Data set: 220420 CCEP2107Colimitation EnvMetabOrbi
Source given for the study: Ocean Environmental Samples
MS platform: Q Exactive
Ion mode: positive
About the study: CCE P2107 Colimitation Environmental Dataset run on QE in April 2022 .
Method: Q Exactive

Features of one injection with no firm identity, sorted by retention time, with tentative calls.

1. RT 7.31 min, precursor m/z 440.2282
- 285.1122 ... 65
- 327.1594 ... 70 (C20H23O4+)
- 345.1331 ... 72 (C19H21O6+)
- 345.1705 ... 84 (C20H25O5+)
- 363.1439 ... 73 (C19H23O7+)
- 373.1653 ... 94 (C21H25O6+)
- 391.1379 ... 100
- 391.1771 ... 84
- 405.1917 ... 97 (C22H29O7+)
- 423.1553 ... 67
Result: Ion C22H34NO8+, likely [M+NH4]+ of C22H30O8; structure open.

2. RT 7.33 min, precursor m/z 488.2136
- 273.1122 ... 65
- 301.1071 ... 66
- 315.1227 ... 58
- 329.1019 ... 61
- 333.1335 ... 67
- 361.1284 ... 100 (C19H21O7+)
- 379.1383 ... 80 (C19H23O8+)
- 393.1524 ... 82
- 421.1426 ... 81
- 439.1578 ... 82
Result: Ion C22H34NO11+, likely [M+NH4]+ of C22H30O11; structure open.

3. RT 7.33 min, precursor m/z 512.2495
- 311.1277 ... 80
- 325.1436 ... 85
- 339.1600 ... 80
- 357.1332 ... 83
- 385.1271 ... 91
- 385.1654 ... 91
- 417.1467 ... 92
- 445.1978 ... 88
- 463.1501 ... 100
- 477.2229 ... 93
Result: Ion formula C25H38NO10+; adduct and structure open. A better scan would help confirm this. Much of the strong signal is not assigned to this ion.
